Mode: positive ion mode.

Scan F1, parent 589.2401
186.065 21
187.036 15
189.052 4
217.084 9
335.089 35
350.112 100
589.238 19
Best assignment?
Likely formula C32H38O9 ([M+Na]+, ion C32H38NaO9+). Retention time: 599 s.
Peak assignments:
589.238 = C32H38NaO9+ (precursor)
350.112 = C19H19NaO5+•
335.089 = C18H16NaO5+
217.084 = C11H14NaO3+
187.036 = C9H8NaO3+
186.065 = C10H11NaO2+•

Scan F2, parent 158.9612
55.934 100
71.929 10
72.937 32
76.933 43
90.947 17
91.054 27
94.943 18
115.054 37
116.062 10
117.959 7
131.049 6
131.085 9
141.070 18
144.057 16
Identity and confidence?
Likely inorganic or metal-containing ion. Retention time: 601 s.

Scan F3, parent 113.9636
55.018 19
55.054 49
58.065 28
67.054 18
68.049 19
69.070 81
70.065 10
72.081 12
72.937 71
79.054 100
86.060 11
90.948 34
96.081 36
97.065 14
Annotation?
No annotation. Retention time: 602 s.

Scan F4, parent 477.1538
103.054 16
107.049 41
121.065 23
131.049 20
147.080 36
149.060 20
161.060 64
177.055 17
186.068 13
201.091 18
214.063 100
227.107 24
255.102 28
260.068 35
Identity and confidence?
Probably not a sample metabolite as such: calcium adduct ion, CaC18H32N3O7Cl+. Retention time: 602 s.

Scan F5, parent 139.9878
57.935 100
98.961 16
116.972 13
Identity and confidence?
Likely inorganic or metal-containing ion. Retention time: 604 s.

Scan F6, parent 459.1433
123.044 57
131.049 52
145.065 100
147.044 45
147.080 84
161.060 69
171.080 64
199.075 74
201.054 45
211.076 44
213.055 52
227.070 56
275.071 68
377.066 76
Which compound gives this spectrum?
Likely formula C27H22O7 ([M+H]+, ion C27H23O7+). Retention time: 604 s.
Peak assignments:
227.070 = C14H11O3+
213.055 = C13H9O3+
211.076 = C14H11O2+
201.054 = C12H9O3+
199.075 = C13H11O2+
171.080 = C12H11O+
161.060 = C10H9O2+
147.080 = C10H11O+
147.044 = C9H7O2+
145.065 = C10H9O+
131.049 = C9H7O+
123.044 = C7H7O2+

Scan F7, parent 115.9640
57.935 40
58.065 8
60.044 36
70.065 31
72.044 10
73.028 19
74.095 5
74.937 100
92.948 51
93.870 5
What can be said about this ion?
Probably not a sample metabolite as such: nickel adduct ion, NiC2H4NO+. Retention time: 604 s.

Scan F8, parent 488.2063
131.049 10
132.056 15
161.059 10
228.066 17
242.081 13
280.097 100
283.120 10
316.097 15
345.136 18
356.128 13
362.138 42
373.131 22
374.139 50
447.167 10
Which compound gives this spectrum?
Ranked ion formulas (unconfirmed): C29H30NO6+ 0.79. Assuming C29H30NO6+: peaks explained: 374.139 C23H20NO4+, 362.138 C22H20NO4+, 356.128 C23H18NO3+, 316.097 C20H14NO3+, 280.097 C17H14NO3+, 242.081 C14H12NO3+, 228.066 C13H10NO3+, 161.059 C10H9O2+, 131.049 C9H7O+. Retention time: 604 s.

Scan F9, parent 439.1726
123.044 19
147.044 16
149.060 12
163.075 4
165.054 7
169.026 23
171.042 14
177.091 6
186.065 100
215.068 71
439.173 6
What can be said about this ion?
Likely formula C23H28O7 ([M+Na]+, ion C23H28NaO7+). Another ion of the same compound would help confirm this. Retention time: 605 s.
Peak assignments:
439.173 = C23H28NaO7+ (precursor)
215.068 = C11H12NaO3+
186.065 = C10H11NaO2+•
177.091 = C11H13O2+
171.042 = C9H8NaO2+
169.026 = C9H6NaO2+
165.054 = C9H9O3+
149.060 = C9H9O2+
147.044 = C9H7O2+
123.044 = C7H7O2+

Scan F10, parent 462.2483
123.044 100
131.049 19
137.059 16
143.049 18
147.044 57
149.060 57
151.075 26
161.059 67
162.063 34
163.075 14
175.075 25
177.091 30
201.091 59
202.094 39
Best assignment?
Likely formula C25H32O7 ([M+NH4]+, ion C25H36NO7+). Retention time: 606 s.
Peak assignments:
201.091 = C13H13O2+
177.091 = C11H13O2+
175.075 = C11H11O2+
163.075 = C10H11O2+
161.059 = C10H9O2+
151.075 = C9H11O2+
149.060 = C9H9O2+
147.044 = C9H7O2+
143.049 = C10H7O+
137.059 = C8H9O2+
131.049 = C9H7O+
123.044 = C7H7O2+

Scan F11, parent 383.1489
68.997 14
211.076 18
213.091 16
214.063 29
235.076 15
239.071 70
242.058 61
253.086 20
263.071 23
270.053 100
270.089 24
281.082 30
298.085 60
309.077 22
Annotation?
Likely formula C22H22O6 ([M+H]+, ion C22H23O6+). Retention time: 606 s.

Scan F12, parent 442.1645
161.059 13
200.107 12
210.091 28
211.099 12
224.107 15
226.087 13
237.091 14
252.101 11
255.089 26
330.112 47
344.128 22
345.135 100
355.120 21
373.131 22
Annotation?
Ranked ion formulas (unconfirmed): C27H24NO5+ 0.60; C19H28N3O7S+ 0.37. Assuming C27H24NO5+: main product ions: 344.128 C22H18NO3+, 330.112 C21H16NO3+, 252.101 C16H14NO2+, 237.091 C16H13O2+, 226.087 C14H12NO2+, 224.107 C15H14NO+, 210.091 C14H12NO+, 200.107 C13H14NO+, 161.059 C10H9O2+. Retention time: 607 s.

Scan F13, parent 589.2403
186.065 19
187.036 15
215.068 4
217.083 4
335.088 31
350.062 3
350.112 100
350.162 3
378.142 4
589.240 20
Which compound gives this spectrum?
Likely formula C32H38O9 ([M+Na]+, ion C32H38NaO9+). Retention time: 608 s.
Peak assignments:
589.240 = C32H38NaO9+ (precursor)
350.112 = C19H19NaO5+•
335.088 = C18H16NaO5+
217.083 = C11H14NaO3+
215.068 = C11H12NaO3+
187.036 = C9H8NaO3+
186.065 = C10H11NaO2+•

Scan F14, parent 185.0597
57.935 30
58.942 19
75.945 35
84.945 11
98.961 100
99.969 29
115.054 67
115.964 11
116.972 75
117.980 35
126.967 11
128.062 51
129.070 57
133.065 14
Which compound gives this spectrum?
Ion formula probably C12H9O2+. Much of the strong signal is not assigned to this ion. Retention time: 608 s.

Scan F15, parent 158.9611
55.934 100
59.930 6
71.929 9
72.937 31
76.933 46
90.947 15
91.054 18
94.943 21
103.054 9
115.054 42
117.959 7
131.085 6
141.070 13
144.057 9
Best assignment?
Likely inorganic or metal-containing ion. Retention time: 609 s.

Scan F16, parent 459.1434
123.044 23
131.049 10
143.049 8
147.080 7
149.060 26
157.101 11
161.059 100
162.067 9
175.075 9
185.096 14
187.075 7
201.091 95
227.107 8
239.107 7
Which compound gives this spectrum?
Likely formula C27H22O7 ([M+H]+, ion C27H23O7+). This scan alone may not settle the call. Retention time: 610 s.
Peak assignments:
239.107 = C16H15O2+
227.107 = C15H15O2+
201.091 = C13H13O2+
187.075 = C12H11O2+
185.096 = C13H13O+
175.075 = C11H11O2+
161.059 = C10H9O2+
157.101 = C12H13+
149.060 = C9H9O2+
147.080 = C10H11O+
143.049 = C10H7O+
131.049 = C9H7O+
123.044 = C7H7O2+

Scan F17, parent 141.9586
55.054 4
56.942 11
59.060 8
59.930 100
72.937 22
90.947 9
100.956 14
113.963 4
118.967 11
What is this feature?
Likely inorganic or metal-containing ion. Retention time: 610 s.

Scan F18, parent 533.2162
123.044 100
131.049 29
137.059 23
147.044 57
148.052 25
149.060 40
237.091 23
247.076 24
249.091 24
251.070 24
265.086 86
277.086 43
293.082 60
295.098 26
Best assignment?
Low-mass fragments fit 137.059 C8H9O2+, 123.044 C7H7O2+. Retention time: 611 s.

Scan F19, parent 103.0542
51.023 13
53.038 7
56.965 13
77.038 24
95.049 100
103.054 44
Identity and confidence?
Ion formula C8H7+; adduct and structure open. Much of the strong signal is not assigned to this ion. Retention time: 612 s.

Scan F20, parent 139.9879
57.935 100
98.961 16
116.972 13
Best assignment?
Likely inorganic or metal-containing ion. Retention time: 612 s.

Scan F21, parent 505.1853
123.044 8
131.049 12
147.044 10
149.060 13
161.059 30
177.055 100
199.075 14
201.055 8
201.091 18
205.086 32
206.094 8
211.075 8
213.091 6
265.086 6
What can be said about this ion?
Ranked ion formulas (unconfirmed): C29H29O8+ 0.87. Top candidate: [M+H]+ of C29H28O8. Assuming C29H29O8+: peaks explained: 265.086 C17H13O3+, 213.091 C14H13O2+, 211.075 C14H11O2+, 205.086 C12H13O3+, 201.091 C13H13O2+, 201.055 C12H9O3+, 199.075 C13H11O2+, 177.055 C10H9O3+, 161.059 C10H9O2+, 149.060 C9H9O2+, 147.044 C9H7O2+, 131.049 C9H7O+, 123.044 C7H7O2+. Retention time: 613 s.

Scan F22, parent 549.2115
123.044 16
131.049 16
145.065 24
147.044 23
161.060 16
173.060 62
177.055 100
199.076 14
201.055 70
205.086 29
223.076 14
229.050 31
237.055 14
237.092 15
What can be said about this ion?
Ion formula probably C31H33O9+. Retention time: 613 s.
Peak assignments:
237.055 = C15H9O3+
223.076 = C15H11O2+
205.086 = C12H13O3+
201.055 = C12H9O3+
199.076 = C13H11O2+
177.055 = C10H9O3+
173.060 = C11H9O2+
161.060 = C10H9O2+
147.044 = C9H7O2+
145.065 = C10H9O+
131.049 = C9H7O+
123.044 = C7H7O2+

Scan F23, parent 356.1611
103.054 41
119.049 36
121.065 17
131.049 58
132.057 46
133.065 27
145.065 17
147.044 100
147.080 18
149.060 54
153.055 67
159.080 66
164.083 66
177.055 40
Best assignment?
Probably not a sample metabolite as such: calcium adduct ion, CaC15H28N2O5+. Retention time: 613 s.

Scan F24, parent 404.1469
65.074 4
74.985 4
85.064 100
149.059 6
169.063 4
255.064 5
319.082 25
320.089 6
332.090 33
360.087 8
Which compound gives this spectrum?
Low-mass fragments fit 85.064 C5H9O+. Ranked ion formulas (unconfirmed): C22H23NNaO5+ 0.33. Retention time: 614 s.

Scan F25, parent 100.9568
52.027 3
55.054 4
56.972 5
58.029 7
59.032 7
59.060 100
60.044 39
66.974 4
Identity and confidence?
Unknown. Retention time: 615 s.

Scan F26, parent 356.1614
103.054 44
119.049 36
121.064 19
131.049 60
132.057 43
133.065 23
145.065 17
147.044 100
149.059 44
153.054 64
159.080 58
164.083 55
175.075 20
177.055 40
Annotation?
Probably not a sample metabolite as such: calcium adduct ion, CaC15H28N2O5+. Retention time: 616 s.

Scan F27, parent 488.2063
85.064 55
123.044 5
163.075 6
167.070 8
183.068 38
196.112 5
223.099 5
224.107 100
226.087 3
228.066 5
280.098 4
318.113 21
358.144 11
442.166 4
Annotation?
Low-mass fragments fit 167.070 C9H11O3+, 85.064 C5H9O+. Ranked ion formulas (unconfirmed): C21H34N3O8S+ 0.38. Retention time: 616 s.

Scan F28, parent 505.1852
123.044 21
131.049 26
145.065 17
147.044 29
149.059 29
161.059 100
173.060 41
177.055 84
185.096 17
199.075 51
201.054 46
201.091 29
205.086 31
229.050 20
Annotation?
Ranked ion formulas (unconfirmed): C29H29O8+ 0.82. Top candidate: [M+H]+ of C29H28O8. Assuming C29H29O8+: peaks explained: 229.050 C13H9O4+, 205.086 C12H13O3+, 201.091 C13H13O2+, 201.054 C12H9O3+, 199.075 C13H11O2+, 185.096 C13H13O+, 177.055 C10H9O3+, 173.060 C11H9O2+, 161.059 C10H9O2+, 149.059 C9H9O2+, 147.044 C9H7O2+, 145.065 C10H9O+, 131.049 C9H7O+, 123.044 C7H7O2+. Retention time: 617 s.

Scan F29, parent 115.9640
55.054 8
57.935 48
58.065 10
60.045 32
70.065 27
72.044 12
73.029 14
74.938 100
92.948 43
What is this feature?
Probably not a sample metabolite as such: nickel adduct ion, NiC2H4NO+. Retention time: 617 s.

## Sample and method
Sample origin: Piper
MS platform: Orbitrap ID-X
Preparation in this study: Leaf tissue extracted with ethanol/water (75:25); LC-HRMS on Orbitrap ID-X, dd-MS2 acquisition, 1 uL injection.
Material: leaf
Method: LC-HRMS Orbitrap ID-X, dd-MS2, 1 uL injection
Extract: ethanol/water 75:25
Dataset: Piper Plants LC-HRMS Screening
MassIVE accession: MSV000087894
